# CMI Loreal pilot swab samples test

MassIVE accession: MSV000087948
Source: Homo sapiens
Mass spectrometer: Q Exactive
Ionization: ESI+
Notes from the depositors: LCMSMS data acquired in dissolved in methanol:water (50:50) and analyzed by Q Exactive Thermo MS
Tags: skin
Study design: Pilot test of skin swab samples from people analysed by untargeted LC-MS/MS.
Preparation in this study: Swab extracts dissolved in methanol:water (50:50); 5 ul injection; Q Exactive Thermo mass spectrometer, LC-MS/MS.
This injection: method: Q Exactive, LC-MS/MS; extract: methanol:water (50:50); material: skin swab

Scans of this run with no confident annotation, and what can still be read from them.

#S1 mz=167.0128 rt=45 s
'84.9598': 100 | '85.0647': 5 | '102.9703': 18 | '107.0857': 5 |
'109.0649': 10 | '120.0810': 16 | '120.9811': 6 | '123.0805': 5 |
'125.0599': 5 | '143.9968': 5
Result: Reads as calcium adduct ion (CaC5H7N2O2+).

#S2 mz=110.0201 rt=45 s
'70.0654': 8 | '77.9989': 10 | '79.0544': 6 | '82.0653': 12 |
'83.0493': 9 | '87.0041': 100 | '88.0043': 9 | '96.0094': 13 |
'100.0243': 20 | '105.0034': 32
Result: Reads as magnesium adduct ion (MgC2H4N3O+).

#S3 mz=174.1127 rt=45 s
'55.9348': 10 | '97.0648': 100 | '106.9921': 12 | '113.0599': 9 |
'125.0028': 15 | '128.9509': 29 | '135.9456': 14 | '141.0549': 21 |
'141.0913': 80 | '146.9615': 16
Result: The ion is C8H16NO3+. This scan alone may not settle the call.

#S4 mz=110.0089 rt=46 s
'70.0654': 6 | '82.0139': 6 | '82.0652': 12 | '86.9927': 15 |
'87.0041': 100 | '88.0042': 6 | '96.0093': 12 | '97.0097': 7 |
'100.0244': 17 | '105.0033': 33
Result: Reads as magnesium adduct ion (MgC3H4NO2+).

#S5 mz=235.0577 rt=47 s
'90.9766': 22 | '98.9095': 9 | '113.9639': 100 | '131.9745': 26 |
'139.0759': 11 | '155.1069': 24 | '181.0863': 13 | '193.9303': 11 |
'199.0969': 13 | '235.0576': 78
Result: Ion formula probably C10H12NaO5+. Another ion of the same compound would help confirm this. Some main peaks are unassigned, so the spectrum may be mixed.

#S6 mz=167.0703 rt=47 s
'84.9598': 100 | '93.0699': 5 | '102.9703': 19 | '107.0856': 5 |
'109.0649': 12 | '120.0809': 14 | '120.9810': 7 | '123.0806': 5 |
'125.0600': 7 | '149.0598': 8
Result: Small ions: 125.0600 C7H9O2+, 123.0806 C8H11O+, 109.0649 C7H9O+, 107.0856 C8H11+, 93.0699 C7H9+.

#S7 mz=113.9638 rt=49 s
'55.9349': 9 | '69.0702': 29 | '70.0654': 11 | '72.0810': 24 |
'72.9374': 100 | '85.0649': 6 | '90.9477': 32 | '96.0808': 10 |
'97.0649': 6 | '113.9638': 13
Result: Reads as iron adduct ion (FeC2H4NO+). This scan alone may not settle the call.

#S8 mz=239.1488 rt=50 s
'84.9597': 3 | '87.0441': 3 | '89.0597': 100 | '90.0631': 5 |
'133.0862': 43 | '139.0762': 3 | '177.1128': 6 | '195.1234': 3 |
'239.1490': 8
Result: [M+H]+ of C10H22O6, probably pentaethylene glycol, OCCOCCOCCOCCOCCO.
Chance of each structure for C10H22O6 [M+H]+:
0.88 pentaethylene glycol, OCCOCCOCCOCCOCCO
0.12 something else
Annotated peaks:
239.1490 C10H23O6+ precursor
177.1128 C8H17O4+
133.0862 C6H13O3+
89.0597 C4H9O2+

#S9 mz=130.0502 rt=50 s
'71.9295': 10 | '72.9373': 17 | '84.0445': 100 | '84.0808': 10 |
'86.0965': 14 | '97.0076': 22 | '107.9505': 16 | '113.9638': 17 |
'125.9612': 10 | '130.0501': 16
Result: Ion C5H8NO3+, likely [M+H]+ of C5H7NO3; structure open.

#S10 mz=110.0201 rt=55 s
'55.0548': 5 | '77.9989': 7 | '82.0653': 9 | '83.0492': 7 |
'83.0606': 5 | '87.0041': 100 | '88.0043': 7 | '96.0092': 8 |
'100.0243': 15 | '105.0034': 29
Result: Reads as magnesium adduct ion (MgC2H4N3O+).

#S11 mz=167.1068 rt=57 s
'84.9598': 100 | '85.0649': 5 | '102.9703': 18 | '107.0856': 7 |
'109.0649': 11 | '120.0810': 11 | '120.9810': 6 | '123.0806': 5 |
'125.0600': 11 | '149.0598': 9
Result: Neutral losses: C3H6 to 125.0600. Small ions: 125.0600 C7H9O2+, 123.0806 C8H11O+, 120.0810 C8H10N+, 109.0649 C7H9O+, 107.0856 C8H11+, 85.0649 C5H9O+.

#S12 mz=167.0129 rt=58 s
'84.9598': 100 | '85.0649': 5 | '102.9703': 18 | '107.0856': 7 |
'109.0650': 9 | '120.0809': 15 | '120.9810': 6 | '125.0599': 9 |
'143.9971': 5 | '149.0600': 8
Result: Reads as calcium adduct ion (CaC5H7N2O2+).

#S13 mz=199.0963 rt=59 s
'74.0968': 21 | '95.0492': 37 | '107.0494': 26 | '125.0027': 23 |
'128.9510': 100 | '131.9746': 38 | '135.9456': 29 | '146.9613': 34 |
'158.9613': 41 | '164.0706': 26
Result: The ion is C10H15O4+. This scan alone may not settle the call. Some main peaks are unassigned, so the spectrum may be mixed.

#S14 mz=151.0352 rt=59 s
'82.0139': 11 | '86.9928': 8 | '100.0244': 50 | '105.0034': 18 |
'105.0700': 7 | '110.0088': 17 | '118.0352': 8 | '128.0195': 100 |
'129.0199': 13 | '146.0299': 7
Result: Reads as magnesium adduct ion (MgC5H7N2O2+).

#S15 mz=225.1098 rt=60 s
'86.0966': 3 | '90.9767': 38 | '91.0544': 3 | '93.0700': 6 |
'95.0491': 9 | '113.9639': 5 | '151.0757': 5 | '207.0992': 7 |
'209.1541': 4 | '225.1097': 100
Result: Ion formula probably C10H18NaO4+. This scan alone may not settle the call.

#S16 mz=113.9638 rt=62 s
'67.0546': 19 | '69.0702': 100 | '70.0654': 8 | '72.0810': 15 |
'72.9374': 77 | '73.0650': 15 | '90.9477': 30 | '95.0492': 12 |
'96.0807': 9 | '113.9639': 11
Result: Reads as iron adduct ion (FeC2H4NO+). This scan alone may not settle the call.

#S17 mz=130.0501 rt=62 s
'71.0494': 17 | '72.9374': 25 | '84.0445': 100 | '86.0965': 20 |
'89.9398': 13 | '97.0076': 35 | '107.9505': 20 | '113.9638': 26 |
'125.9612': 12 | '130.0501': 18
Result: Ion C5H8NO3+, likely [M+H]+ of C5H7NO3; structure open. Some main peaks are unassigned, so the spectrum may be mixed.

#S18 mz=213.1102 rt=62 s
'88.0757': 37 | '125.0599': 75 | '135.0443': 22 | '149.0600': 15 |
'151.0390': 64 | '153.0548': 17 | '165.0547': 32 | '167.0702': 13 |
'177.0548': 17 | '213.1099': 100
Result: Ion formula probably C9H18NaO4+. This spectrum alone may not be enough to confirm it.

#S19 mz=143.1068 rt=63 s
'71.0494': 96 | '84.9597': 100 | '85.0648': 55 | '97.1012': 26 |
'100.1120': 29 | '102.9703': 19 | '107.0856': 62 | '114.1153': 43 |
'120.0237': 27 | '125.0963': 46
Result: Ion C8H15O2+, likely [M+H]+ of C8H14O2; structure open.
Annotated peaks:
125.0963 C8H13O+
107.0856 C8H11+
97.1012 C7H13+
85.0648 C5H9O+
71.0494 C4H7O+

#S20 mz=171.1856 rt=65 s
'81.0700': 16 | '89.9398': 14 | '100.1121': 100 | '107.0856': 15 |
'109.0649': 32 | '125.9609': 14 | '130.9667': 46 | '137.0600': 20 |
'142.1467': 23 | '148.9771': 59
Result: Ion formula probably C10H23N2+. This scan alone may not settle the call. Some main peaks are unassigned, so the spectrum may be mixed.

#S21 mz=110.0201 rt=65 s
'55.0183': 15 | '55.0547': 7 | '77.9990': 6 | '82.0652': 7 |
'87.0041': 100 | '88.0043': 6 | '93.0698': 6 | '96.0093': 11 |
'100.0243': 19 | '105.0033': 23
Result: Reads as magnesium adduct ion (MgC2H4N3O+).

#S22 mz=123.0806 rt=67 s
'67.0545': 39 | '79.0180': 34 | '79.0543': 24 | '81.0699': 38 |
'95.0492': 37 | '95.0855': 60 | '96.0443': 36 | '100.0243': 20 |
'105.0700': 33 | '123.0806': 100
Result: Ion C8H11O+, likely [M+H]+ of C8H10O; structure open.
Chance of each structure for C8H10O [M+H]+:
0.06 4-Ethylphenol, CCc1ccc(O)cc1
0.03 2-Phenylethanol, OCCc1ccccc1
0.03 2-Ethylphenol, CCc1ccccc1O
0.88 something else
Annotated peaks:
123.0806 C8H11O+ precursor
105.0700 C8H9+
95.0855 C7H11+
95.0492 C6H7O+
81.0699 C6H9+
79.0543 C6H7+
79.0180 C5H3O+
67.0545 C5H7+

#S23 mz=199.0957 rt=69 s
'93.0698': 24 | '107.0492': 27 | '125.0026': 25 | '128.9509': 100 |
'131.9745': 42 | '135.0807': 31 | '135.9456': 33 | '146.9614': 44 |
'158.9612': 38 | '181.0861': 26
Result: Ion formula probably C10H15O4+. This scan alone may not settle the call. Some main peaks are unassigned, so the spectrum may be mixed.

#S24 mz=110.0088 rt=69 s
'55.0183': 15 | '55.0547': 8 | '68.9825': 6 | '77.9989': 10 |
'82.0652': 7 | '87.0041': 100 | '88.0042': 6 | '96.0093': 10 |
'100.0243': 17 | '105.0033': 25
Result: Reads as magnesium adduct ion (MgC3H4NO2+).

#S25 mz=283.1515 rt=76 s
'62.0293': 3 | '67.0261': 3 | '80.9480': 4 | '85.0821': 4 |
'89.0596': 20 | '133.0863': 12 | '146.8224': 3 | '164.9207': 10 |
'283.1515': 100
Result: Small ions: 133.0863 C6H13O3+, 89.0596 C4H9O2+.

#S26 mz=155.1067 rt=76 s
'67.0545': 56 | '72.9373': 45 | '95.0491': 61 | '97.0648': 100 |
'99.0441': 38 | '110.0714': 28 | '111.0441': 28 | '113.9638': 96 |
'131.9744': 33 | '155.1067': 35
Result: Ion C9H15O2+, likely [M+H]+ of C9H14O2; structure open.
Annotated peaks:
155.1067 C9H15O2+ precursor
111.0441 C6H7O2+
99.0441 C5H7O2+
97.0648 C6H9O+
95.0491 C6H7O+
67.0545 C5H7+

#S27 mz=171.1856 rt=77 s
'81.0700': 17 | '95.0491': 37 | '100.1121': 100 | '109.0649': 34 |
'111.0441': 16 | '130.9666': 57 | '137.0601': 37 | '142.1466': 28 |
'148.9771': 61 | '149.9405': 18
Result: Ion formula probably C10H23N2+. This scan alone may not settle the call. Some main peaks are unassigned, so the spectrum may be mixed.

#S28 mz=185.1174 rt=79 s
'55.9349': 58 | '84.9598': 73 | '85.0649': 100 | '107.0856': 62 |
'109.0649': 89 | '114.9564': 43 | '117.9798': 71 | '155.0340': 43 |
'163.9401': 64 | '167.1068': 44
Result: Neutral losses: H2O to 167.1068. Small ions: 109.0649 C7H9O+, 107.0856 C8H11+, 85.0649 C5H9O+.

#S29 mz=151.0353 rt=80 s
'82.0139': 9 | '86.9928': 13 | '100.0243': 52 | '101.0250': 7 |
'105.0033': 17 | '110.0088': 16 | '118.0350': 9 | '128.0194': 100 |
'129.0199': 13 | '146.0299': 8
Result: Reads as magnesium adduct ion (MgC5H7N2O2+).

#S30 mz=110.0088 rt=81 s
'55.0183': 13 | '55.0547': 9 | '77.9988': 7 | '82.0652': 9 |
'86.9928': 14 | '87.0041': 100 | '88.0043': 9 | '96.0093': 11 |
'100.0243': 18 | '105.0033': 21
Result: Reads as magnesium adduct ion (MgC3H4NO2+).

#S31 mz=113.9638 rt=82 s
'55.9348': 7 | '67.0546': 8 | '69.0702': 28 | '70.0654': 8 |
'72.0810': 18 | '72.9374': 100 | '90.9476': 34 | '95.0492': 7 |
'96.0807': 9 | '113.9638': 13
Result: Reads as iron adduct ion (FeC2H4NO+).

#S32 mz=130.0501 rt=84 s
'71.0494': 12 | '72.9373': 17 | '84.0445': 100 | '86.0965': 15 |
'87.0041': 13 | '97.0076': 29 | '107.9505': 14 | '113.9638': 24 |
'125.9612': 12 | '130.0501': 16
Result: Ion C5H8NO3+, likely [M+H]+ of C5H7NO3; structure open.

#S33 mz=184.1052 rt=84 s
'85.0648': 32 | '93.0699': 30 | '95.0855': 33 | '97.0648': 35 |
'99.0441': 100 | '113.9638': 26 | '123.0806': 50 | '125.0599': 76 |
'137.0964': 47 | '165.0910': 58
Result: Small ions: 85.0648 C5H9O+.

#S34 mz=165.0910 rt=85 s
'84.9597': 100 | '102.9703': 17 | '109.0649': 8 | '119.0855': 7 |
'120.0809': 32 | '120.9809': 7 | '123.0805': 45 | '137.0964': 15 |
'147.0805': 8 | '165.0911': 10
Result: Neutral losses: CO to 137.0964, C2H2O to 123.0805. Small ions: 137.0964 C9H13O+, 123.0805 C8H11O+, 120.0809 C8H10N+, 119.0855 C9H11+, 109.0649 C7H9O+.
